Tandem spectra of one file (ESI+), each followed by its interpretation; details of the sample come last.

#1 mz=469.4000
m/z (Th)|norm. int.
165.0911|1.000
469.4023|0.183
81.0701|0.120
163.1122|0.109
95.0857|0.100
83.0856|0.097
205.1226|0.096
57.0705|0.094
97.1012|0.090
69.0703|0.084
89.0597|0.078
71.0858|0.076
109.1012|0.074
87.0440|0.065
Ion formula probably C32H53O2+. A better scan would help confirm this. Estimated probability 0.69. It comes off at 378 s.
Fragment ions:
57.0705: C4H9+
69.0703: C5H9+
71.0858: C5H11+
81.0701: C6H9+
83.0856: C6H11+
87.0440: C4H7O2+
95.0857: C7H11+
97.1012: C7H13+
109.1012: C8H13+
163.1122: C11H15O+
165.0911: C10H13O2+
205.1226: C13H17O2+
469.4023: precursor

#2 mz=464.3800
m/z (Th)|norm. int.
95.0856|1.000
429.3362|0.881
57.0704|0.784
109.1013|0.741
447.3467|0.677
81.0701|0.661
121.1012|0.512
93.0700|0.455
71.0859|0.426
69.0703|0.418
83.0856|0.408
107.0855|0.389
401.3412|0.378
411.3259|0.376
Fragments with one fitting formula: 109.1013 C8H13+, 107.0855 C8H11+, 95.0856 C7H11+, 93.0700 C7H9+, 83.0856 C6H11+, 81.0701 C6H9+, 71.0859 C5H11+, 69.0703 C5H9+, 57.0704 C4H9+. It comes off at 346 s.

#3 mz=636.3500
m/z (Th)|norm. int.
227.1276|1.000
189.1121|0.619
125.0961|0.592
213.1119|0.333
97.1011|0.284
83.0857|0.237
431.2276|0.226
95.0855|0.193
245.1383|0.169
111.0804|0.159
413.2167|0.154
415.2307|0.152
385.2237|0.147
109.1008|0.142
Fragments with one fitting formula: 109.1008 C8H13+, 97.1011 C7H13+, 95.0855 C7H11+, 83.0857 C6H11+. Candidate ion formulas, none certain: C30H55NO11P+, score 0.11. It comes off at 270 s.

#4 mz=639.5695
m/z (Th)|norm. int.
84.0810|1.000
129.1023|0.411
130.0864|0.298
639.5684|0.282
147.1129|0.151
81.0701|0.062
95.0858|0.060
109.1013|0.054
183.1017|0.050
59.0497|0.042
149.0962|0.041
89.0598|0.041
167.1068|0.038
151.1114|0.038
Ion C38H75N2O5+, likely [M+H]+ of C38H74N2O5; structure open. Estimated probability 0.83. It comes off at 359 s.
Possible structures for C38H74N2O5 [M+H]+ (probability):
CCCCCCCCCCCCCCCC(=O)OC(CCCCCCCCCCCCC)CC(=O)NC(CCCCN)C(=O)O (in silico), p=6%
NCCCCC(NC(=O)CCCCCCCCCCCCCCCCCCCCCCCCCCCCCCC(=O)O)C(=O)O (in silico), p=4%
none of these, p=90%
Fragment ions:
59.0497: C3H7O+
81.0701: C6H9+
84.0810: C5H10N+
95.0858: C7H11+
109.1013: C8H13+
129.1023: C6H13N2O+
130.0864: C6H12NO2+
147.1129: C6H15N2O2+
149.0962: C10H13O+
183.1017: C10H15O3+
639.5684: precursor

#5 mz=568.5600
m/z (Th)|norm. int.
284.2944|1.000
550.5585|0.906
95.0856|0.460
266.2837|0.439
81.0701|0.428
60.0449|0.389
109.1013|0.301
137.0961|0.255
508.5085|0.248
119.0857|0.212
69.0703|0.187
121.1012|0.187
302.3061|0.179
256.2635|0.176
Fragments with one fitting formula: 119.0857 C9H11+, 109.1013 C8H13+, 95.0856 C7H11+, 81.0701 C6H9+, 69.0703 C5H9+, 60.0449 C2H6NO+. It comes off at 364 s.

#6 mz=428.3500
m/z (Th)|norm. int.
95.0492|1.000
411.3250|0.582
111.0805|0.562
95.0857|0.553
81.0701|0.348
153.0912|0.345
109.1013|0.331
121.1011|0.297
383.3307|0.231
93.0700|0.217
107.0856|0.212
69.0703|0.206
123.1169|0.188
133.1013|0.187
Ion formula probably C26H47NNaO2+. Another ion of the same compound would help confirm this. Estimated probability 0.73. It comes off at 350 s.
Fragment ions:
69.0703: C5H9+
81.0701: C6H9+
93.0700: C7H9+
95.0492: C6H7O+
95.0857: C7H11+
107.0856: C8H11+
109.1013: C8H13+
111.0805: C7H11O+
123.1169: C9H15+
153.0912: C9H13O2+
383.3307: C25H44NaO+ (loss of CH3NO)
411.3250: C26H44NaO2+ (loss of NH3)

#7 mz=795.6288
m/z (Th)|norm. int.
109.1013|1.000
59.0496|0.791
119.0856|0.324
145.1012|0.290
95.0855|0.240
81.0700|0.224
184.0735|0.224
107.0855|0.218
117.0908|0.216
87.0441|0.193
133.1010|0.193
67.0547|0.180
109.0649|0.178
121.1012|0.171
Ion formula probably C54H83O4+. Estimated probability 0.58. It comes off at 393 s.
Fragment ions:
59.0496: C3H7O+
67.0547: C5H7+
81.0700: C6H9+
87.0441: C4H7O2+
95.0855: C7H11+
107.0855: C8H11+
109.0649: C7H9O+
109.1013: C8H13+
117.0908: C6H13O2+
119.0856: C9H11+
145.1012: C11H13+
184.0735: C9H12O4+•

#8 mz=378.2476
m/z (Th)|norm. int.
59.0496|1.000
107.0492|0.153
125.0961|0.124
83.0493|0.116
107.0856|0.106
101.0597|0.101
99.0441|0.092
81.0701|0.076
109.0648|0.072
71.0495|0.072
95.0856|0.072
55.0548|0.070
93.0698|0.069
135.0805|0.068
Ion formula probably C18H36NO7+. Estimated probability 0.57. It comes off at 193 s.
Fragment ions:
55.0548: C4H7+
59.0496: C3H7O+
71.0495: C4H7O+
81.0701: C6H9+
83.0493: C5H7O+
93.0698: C7H9+
95.0856: C7H11+
99.0441: C5H7O2+
101.0597: C5H9O2+
107.0492: C7H7O+
107.0856: C8H11+
109.0648: C7H9O+

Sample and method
Species: Homo sapiens
MS platform: Q Exactive
Run details: extract: ethanol-water (9:1); method: C18 positive ESI, Q Exactive; material: anal region; clinical group: healthy
Data set: Amerindians UrbanizationGradient
